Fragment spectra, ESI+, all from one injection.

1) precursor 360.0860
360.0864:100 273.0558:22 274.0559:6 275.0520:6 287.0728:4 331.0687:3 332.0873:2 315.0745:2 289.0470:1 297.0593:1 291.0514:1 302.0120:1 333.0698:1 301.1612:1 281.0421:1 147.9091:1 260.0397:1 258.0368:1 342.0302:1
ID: No confident formula. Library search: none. Retention 7.1 min.

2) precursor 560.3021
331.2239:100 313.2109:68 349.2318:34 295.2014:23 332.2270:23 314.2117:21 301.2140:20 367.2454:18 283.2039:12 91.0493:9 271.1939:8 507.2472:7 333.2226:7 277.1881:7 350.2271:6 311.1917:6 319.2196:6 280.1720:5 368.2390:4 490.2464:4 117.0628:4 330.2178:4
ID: Tentative composition C27H46NO11+. This scan alone may not settle the call. Retention 7.3 min.

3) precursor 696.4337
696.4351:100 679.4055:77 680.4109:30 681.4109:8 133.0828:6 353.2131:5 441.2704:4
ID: Tentative composition C30H66NO16+. Retention 6.2 min.
Peaks: 679.4055 = C30H63O16+ loss of NH3 | 696.4351 = precursor

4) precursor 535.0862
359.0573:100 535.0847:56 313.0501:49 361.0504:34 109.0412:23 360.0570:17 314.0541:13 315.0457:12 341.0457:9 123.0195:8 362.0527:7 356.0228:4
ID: Tentative composition C24H21ClFN2O9+. Retention 7.5 min.
Peaks: 360.0570 = C22H12ClFNO+ | 535.0847 = precursor

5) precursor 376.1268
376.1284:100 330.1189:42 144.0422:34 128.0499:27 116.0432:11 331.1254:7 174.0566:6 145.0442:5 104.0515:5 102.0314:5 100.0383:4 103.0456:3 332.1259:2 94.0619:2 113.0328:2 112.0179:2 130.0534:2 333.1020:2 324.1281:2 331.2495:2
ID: Losses from the precursor: CH2O2 to 330.1189. Low-mass fragments fit 128.0499 C9H6N+. No confident formula. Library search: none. Retention 7.1 min.

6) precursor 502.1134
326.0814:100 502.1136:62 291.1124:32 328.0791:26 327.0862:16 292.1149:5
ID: [M+H]+ of C24H21ClFN3O6; best candidate, uncertain: Cc1n2c(c[n+]1C1OC(C(=O)[O-])C(O)C(O)C1O)CN=C(c1ccccc1F)c1cc(Cl)ccc1-2. Retention 6.5 min.
Structure candidates for C24H21ClFN3O6 [M+H]+, most likely first: 0.68 Cc1n2c(c[n+]1C1OC(C(=O)[O-])C(O)C(O)C1O)CN=C(c1ccccc1F)c1cc(Cl)ccc1-2 | 0.32 something else

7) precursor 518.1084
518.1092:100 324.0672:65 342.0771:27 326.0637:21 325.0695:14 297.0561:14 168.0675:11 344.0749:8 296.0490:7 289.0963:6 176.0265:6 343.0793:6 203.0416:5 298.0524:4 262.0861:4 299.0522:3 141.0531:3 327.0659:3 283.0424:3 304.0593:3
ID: Tentatively 1-hydroxymidazolam beta-glucuronide, O=C(O)C1OC(OCc2ncc3n2-c2ccc(Cl)cc2C(c2ccccc2F)=NC3)C(O)C(O)C1O or a related isomer (C24H21ClFN3O7, [M+H]+). Retention 6.3 min.
Peaks: 141.0531 = C7H9O3+ | 203.0416 = C4H12ClN2O5+ | 283.0424 = C16H9ClFN2+ | 518.1092 = precursor
Structure candidates for C24H21ClFN3O7 [M+H]+, most likely first: 0.65 1-hydroxymidazolam beta-glucuronide, O=C(O)C1OC(OCc2ncc3n2-c2ccc(Cl)cc2C(c2ccccc2F)=NC3)C(O)C(O)C1O | 0.05 4-hydroxymidazolam beta-glucuronide, Cc1ncc2n1-c1ccc(Cl)cc1C(c1ccccc1F)=NC2OC1OC(C(=O)O)C(O)C(O)C1O | 0.30 something else

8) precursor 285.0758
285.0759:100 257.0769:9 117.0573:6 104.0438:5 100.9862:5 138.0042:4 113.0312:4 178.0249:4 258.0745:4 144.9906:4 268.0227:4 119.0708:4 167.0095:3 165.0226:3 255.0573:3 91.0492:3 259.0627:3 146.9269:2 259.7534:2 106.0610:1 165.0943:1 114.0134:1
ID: Tentative composition C16H14ClN2O+. This scan alone may not settle the call. Retention 9.9 min.

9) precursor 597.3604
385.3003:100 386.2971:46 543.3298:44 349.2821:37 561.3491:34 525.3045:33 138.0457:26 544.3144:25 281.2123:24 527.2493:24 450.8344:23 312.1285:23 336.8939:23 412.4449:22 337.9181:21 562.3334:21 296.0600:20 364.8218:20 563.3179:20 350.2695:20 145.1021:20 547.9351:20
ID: Tentative composition C32H53O10+. This scan alone may not settle the call. Some main peaks are unassigned, so the spectrum may be mixed. Retention 10.1 min.

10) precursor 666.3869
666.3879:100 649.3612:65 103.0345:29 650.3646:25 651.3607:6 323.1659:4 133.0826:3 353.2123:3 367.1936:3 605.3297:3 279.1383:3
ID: Tentative composition C28H60NO16+. Retention 6.0 min.
Peaks: 279.1383 = C19H19O2+ | 605.3297 = C26H53O15+ loss of C2H7NO | 649.3612 = C28H57O16+ loss of NH3 | 666.3879 = precursor

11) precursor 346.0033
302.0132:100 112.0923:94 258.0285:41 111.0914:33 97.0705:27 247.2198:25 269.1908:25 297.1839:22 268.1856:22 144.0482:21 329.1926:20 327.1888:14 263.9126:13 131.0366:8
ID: Losses from the precursor: CO2 to 302.0132. Low-mass fragments fit 111.0914 C6H11N2+. No confident formula. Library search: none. Retention 9.1 min.

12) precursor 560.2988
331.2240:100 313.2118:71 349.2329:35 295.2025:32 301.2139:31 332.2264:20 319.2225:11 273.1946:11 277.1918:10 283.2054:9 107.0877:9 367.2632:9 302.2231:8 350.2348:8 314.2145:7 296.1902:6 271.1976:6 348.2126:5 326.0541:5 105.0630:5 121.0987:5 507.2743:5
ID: Tentative composition C27H46NO11+. This scan alone may not settle the call. Retention 7.8 min.
Peaks: 277.1918 = C21H25+ | 283.2054 = C20H27O+ | 295.2025 = C21H27O+ | 301.2139 = C20H29O2+ | 319.2225 = C20H31O3+ | 331.2240 = C21H31O3+ | 349.2329 = C21H33O4+ | 367.2632 = C25H35O2+ | 507.2743 = C24H43O11+ loss of C3H3N

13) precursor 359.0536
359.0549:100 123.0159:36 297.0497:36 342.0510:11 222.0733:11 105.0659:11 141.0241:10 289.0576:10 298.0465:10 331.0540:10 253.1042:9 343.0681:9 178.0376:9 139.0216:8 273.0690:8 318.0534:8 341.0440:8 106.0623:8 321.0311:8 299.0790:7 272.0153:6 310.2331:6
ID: Losses from the precursor: H2O to 341.0440. Ranked ion formulas (unconfirmed): C13H15N2O8S+ (score 0.29, explains 78%). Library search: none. Retention 6.9 min.

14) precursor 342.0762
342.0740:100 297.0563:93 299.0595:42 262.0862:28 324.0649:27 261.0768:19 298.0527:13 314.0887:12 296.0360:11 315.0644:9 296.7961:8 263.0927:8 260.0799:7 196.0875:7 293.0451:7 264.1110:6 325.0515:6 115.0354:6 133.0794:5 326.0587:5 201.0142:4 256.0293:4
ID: Losses from the precursor: H2O to 324.0649, CH3NO to 297.0563, C2H6O to 296.0360. No confident formula. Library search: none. Retention 6.4 min.

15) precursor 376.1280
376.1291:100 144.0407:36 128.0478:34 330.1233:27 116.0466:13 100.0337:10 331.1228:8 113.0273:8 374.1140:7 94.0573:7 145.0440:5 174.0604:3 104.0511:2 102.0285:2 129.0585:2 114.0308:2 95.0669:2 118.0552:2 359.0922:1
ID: Tentatively Cc1onc(-c2ccccc2)c1C(=O)NCC1NC(C(=O)O)C(C)(C)S1 or a related isomer (C18H21N3O4S, [M+H]+). Retention 7.7 min.
Peaks: 104.0511 = C4H10NS+ | 128.0478 = C9H6N+ | 144.0407 = C4H6N3O3+ | 330.1233 = C17H20N3O2S+ loss of CH2O2 | 376.1291 = precursor
Structure candidates for C18H21N3O4S [M+H]+, most likely first: 0.40 Cc1onc(-c2ccccc2)c1C(=O)NCC1NC(C(=O)O)C(C)(C)S1 | 0.60 something else

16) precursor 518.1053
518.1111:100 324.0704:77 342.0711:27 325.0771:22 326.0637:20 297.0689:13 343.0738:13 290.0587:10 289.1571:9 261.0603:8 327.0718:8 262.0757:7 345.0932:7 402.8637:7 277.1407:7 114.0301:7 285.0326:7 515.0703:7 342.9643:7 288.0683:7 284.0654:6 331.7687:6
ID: Tentative composition C24H22ClFN3O7+. This scan alone may not settle the call. Retention 7.0 min.
Peaks: 114.0301 = C3H4N3O2+ | 518.1111 = precursor
Structure candidates for C24H21ClFN3O7 [M+H]+, most likely first: 0.24 1-hydroxymidazolam beta-glucuronide, O=C(O)C1OC(OCc2ncc3n2-c2ccc(Cl)cc2C(c2ccccc2F)=NC3)C(O)C(O)C1O | 0.09 4-hydroxymidazolam beta-glucuronide, Cc1ncc2n1-c1ccc(Cl)cc1C(c1ccccc1F)=NC2OC1OC(C(=O)O)C(O)C(O)C1O | 0.07 O=C(O)C1OC(OCc2cnc3n2-c2ccc(Cl)cc2C(c2ccccc2F)=NC3)C(O)C(O)C1O | 0.60 something else

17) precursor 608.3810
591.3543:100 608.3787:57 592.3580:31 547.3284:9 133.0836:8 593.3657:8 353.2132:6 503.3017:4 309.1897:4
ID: [M+NH4]+ of C26H54O14, probably HO-PEG13-OH, OCCOCCOCCOCCOCCOCCOCCOCCOCCOCCOCCOCCOCCO. Retention 5.7 min.
Peaks: 309.1897 = C14H29O7+ | 503.3017 = C22H47O12+ | 547.3284 = C24H51O13+ loss of C2H7NO | 591.3543 = C26H55O14+ loss of NH3 | 608.3787 = precursor
Structure candidates for C26H54O14 [M+NH4]+, most likely first: 0.75 HO-PEG13-OH, OCCOCCOCCOCCOCCOCCOCCOCCOCCOCCOCCOCCOCCO | 0.25 something else

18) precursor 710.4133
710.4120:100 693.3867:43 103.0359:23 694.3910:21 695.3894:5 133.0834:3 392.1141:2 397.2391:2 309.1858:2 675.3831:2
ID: Losses from the precursor: NH3 to 693.3867. Ranked ion formulas (unconfirmed): C43H56N3O6+ (score 0.19, explains 100%); C36H60N3O11+ (score 0.10, explains 100%). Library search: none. Retention 6.3 min.

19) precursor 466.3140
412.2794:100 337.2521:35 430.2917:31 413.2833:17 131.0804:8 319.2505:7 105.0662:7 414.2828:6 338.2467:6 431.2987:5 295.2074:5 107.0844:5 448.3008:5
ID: [M+H]+ of C26H43NO6; best candidate, uncertain: glycocholic acid, CC(CCC(=O)NCC(=O)O)C1CCC2C3C(O)CC4CC(O)CCC4(C)C3CC(O)C12C. Retention 10.0 min.
Peaks: 107.0844 = C8H11+ | 337.2521 = C24H33O+ | 338.2467 = C23H32NO+ | 414.2828 = C22H40NO6+ loss of C4H4 | 430.2917 = C26H40NO4+ loss of 2 H2O | 448.3008 = C26H42NO5+ loss of H2O
Structure candidates for C26H43NO6 [M+H]+, most likely first: 0.55 glycocholic acid, CC(CCC(=O)NCC(=O)O)C1CCC2C3C(O)CC4CC(O)CCC4(C)C3CC(O)C12C | 0.12 CC(CCC(=O)NCC(=O)O)C1CCC2C3(O)CCC4CC(O)CCC4(C)C3CC(O)C12C | 0.33 something else

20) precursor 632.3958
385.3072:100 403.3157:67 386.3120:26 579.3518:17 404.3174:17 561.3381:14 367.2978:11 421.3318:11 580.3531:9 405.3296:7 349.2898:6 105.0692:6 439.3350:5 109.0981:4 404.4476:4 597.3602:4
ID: The ion is C32H58NO11+. Another ion of the same compound would help confirm this. Retention 10.0 min.

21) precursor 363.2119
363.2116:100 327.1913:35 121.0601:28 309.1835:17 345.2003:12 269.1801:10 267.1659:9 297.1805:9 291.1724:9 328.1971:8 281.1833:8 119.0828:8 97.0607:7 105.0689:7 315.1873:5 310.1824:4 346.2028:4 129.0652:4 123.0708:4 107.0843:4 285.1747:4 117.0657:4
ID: Tentative composition C21H31O5+. Retention 7.7 min.

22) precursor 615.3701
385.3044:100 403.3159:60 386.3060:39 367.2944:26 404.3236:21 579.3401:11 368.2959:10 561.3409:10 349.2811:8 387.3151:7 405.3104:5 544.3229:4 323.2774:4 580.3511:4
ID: Tentative composition C32H55O11+. Retention 10.0 min.

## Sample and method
Sample origin: Homo sapiens
MS platform: micrOTOF-Q II
This injection: clinical group: COVID-19 (SARS-CoV-2), hospitalized; material: blood; extract: acetonitrile-methanol (1:1); method: reverse phase C18, ESI positive, micrOTOF-Q II
Project: Randomized clinical trial for the treatment of moderate to severe cases of the disease caused by the new coronavirus-2019 with chloroquine and placebo versus chloroquine and colchicine
MassIVE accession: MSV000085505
